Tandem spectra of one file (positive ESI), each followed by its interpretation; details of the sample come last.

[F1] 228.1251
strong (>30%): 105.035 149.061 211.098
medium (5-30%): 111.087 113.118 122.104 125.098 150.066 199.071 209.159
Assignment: Neutral losses: NH3 to 211.098. No formula scored well. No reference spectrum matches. RT = 1.6 min

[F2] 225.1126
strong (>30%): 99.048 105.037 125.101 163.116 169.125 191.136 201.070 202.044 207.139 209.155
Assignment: Best ion formula, uncertain: C12H17O4+. The call may need more than this one scan. Much of the strong signal is not assigned to this ion. RT = 1.8 min

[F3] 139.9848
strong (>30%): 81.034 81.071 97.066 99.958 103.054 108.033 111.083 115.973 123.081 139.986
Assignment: No formula scored well. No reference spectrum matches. RT = 1.6 min

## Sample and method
Sample origin: Homo sapiens
Acquired on: maXis
Study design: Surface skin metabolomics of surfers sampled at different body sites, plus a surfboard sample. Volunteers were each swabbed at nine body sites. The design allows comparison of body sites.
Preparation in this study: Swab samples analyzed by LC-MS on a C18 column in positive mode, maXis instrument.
Material: surfboard swab
Method: C18 column, positive mode, maXis
Study: Surferbiome London
